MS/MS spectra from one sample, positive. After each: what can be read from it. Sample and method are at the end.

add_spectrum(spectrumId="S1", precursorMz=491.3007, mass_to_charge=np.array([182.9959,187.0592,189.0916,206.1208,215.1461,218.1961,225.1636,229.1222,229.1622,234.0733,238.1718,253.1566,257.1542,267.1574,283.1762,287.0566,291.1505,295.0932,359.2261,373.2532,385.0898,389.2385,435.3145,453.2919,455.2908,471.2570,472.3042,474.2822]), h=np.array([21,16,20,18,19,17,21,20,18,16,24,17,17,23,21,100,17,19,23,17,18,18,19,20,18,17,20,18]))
Best ion formula, uncertain: C28H43O7+. Some main peaks are unassigned, so the spectrum may be mixed. Eluted at 3.9 min.

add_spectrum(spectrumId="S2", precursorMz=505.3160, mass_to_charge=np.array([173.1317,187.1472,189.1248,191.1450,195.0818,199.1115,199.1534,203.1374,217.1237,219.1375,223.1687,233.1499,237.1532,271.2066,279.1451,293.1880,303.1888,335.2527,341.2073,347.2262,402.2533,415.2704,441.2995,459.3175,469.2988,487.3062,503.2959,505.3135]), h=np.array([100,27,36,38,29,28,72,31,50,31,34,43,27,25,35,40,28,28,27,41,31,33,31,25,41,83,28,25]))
Ion formula C29H45O7+; adduct and structure open. A better scan would help confirm this. Eluted at 4.2 min.

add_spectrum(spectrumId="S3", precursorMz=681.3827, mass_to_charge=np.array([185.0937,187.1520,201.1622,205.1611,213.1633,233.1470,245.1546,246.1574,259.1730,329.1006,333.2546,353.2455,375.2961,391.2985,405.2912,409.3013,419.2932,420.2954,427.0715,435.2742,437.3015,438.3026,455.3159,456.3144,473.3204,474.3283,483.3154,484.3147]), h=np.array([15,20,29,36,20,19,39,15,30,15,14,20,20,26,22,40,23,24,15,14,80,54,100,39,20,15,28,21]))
Best ion formula, uncertain: C36H57O12+. A better scan would help confirm this. Eluted at 4.6 min.

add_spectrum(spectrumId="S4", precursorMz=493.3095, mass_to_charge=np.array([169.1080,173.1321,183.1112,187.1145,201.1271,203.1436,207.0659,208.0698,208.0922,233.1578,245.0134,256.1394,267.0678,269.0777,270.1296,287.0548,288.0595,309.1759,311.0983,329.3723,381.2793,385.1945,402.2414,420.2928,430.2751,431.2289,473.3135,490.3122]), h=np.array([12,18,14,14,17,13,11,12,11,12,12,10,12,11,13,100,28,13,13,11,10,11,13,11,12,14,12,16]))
Formula: undetermined. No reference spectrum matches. Eluted at 3.8 min.

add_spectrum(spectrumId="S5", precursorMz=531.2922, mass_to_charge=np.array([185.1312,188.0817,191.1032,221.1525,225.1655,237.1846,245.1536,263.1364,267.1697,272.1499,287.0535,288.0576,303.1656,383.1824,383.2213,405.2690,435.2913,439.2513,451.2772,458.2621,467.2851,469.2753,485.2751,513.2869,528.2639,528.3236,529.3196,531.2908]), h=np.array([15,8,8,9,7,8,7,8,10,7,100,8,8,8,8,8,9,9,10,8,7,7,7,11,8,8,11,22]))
Best ion formula, uncertain: C30H43O8+. A better scan would help confirm this. Eluted at 4.4 min.
Peak formulas, by exact mass: 221.1525 C14H21O2+ | 237.1846 C15H25O2+ | 245.1536 C16H21O2+ | 287.0535 C15H11O6+ | 383.2213 C24H31O4+ | 531.2908 precursor

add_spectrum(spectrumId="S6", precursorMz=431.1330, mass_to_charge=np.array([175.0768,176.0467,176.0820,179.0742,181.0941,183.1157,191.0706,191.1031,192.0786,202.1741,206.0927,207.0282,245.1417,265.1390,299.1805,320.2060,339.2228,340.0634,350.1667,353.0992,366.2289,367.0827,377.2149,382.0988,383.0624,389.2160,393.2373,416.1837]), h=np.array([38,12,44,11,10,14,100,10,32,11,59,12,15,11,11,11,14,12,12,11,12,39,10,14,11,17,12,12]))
Ion formula C22H23O9+; adduct and structure open. Eluted at 4.6 min.

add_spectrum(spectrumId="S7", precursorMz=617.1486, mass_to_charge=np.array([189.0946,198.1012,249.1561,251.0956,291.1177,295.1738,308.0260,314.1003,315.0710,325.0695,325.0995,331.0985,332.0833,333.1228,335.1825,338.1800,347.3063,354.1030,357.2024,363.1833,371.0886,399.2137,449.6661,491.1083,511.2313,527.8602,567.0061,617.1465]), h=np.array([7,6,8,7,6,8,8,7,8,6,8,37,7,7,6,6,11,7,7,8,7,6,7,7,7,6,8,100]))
Ion formula C27H30NaO15+; adduct and structure open. A better scan would help confirm this. Eluted at 3.4 min.

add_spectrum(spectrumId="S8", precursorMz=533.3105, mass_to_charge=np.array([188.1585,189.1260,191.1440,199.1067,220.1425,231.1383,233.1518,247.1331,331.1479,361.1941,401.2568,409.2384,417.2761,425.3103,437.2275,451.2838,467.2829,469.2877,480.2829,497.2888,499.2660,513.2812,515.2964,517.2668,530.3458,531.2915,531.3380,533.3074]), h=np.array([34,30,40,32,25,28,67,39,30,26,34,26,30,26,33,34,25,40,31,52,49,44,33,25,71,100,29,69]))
Best ion formula, uncertain: C30H45O8+. A better scan would help confirm this. Eluted at 3.9 min.

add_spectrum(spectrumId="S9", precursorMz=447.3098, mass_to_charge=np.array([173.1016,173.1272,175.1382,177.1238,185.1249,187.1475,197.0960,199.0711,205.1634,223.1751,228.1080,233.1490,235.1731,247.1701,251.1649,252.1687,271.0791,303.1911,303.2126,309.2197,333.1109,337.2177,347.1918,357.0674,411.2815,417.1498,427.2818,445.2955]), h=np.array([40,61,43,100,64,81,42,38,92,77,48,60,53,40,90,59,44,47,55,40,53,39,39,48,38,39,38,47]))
Best ion formula, uncertain: C27H43O5+. Some main peaks are unassigned, so the spectrum may be mixed. Eluted at 4.6 min.

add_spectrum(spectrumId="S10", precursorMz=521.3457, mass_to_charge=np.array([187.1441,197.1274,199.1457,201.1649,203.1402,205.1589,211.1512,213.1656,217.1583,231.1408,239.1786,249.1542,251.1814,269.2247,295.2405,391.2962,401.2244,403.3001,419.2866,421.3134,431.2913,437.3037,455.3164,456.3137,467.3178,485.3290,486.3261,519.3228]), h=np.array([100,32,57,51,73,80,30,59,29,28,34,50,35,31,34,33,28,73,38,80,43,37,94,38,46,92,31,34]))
Best ion formula, uncertain: C30H49O7+. Eluted at 4.6 min.

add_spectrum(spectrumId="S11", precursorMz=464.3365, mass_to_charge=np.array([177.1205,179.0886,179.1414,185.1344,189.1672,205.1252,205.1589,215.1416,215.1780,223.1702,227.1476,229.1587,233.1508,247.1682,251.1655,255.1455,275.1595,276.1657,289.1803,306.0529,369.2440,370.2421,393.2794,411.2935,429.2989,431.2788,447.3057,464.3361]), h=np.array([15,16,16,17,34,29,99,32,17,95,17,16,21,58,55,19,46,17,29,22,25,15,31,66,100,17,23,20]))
Ion formula C27H46NO5+; adduct and structure open. Eluted at 4.6 min.

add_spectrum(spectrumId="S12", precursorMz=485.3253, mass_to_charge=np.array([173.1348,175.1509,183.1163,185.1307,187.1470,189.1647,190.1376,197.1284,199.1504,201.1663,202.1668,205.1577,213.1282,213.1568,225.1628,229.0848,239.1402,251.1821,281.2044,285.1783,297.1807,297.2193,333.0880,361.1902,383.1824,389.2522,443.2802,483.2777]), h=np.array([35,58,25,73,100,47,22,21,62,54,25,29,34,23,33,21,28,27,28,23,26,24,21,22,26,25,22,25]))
Ion formula C30H45O5+; adduct and structure open. Some main peaks are unassigned, so the spectrum may be mixed. Eluted at 4.0 min.

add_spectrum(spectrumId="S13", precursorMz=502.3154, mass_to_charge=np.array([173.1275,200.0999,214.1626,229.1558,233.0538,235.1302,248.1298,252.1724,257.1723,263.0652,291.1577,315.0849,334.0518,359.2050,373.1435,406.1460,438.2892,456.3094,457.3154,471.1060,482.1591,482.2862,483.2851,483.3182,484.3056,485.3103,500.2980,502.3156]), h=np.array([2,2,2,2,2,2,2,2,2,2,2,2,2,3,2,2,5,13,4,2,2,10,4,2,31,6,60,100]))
Best ion formula, uncertain: C29H44NO6+. Eluted at 3.4 min.

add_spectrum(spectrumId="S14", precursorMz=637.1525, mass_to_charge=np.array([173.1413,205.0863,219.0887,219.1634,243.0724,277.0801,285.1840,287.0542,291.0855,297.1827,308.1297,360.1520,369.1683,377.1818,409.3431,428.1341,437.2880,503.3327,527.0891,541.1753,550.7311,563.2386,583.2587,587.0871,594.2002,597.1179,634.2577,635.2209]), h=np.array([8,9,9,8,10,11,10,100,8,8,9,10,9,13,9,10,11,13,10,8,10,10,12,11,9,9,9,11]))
Best ion formula, uncertain: C32H29O14+. A better scan would help confirm this. Eluted at 4.6 min.

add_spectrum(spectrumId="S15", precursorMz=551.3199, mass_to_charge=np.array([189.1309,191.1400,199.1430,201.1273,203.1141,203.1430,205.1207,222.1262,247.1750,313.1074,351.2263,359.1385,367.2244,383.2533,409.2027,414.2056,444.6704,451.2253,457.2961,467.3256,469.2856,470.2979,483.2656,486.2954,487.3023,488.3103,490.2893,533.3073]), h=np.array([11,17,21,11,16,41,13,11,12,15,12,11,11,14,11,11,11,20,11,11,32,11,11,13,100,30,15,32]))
Best ion formula, uncertain: C30H47O9+. A better scan would help confirm this. Eluted at 4.5 min.

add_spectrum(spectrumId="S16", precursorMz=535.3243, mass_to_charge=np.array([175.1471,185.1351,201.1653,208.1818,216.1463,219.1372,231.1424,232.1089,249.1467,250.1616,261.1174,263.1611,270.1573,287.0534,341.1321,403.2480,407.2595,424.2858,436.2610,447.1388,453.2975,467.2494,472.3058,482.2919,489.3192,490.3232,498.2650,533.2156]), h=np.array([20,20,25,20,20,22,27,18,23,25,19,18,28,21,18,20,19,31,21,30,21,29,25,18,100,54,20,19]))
Best ion formula, uncertain: C30H47O8+. A better scan would help confirm this. Some main peaks are unassigned, so the spectrum may be mixed. Eluted at 3.6 min.

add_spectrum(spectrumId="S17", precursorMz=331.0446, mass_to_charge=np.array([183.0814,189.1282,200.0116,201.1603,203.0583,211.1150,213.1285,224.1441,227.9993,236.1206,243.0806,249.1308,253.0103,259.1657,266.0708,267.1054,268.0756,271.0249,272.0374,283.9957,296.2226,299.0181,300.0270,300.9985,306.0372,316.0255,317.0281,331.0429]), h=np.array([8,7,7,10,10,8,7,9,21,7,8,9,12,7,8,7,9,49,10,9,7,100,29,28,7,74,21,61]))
Best ion formula, uncertain: C16H11O8+. Eluted at 4.1 min.

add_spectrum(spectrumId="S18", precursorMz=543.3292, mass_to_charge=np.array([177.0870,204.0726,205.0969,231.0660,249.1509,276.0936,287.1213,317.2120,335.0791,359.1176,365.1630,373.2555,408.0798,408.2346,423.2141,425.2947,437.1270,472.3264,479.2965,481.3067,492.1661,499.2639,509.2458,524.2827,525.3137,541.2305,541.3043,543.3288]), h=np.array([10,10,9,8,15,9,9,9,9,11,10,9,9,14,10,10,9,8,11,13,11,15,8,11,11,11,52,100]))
Best ion formula, uncertain: C30H48NaO7+. Another ion of the same compound would help confirm this. Eluted at 4.6 min.

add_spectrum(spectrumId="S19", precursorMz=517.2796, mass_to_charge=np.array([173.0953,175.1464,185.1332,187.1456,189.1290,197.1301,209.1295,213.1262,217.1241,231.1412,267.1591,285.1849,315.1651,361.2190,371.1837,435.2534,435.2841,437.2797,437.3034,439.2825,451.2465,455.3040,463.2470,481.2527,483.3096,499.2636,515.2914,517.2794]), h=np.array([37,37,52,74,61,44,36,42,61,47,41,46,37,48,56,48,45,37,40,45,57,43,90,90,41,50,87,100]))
Best ion formula, uncertain: C29H41O8+. Eluted at 4.2 min.

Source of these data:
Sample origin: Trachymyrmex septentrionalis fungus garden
Acquired on: maXis
Method: C18 reversed phase, ESI, maXis Q-TOF
Extract: dichloromethane/methanol
Material: fungus garden
Project: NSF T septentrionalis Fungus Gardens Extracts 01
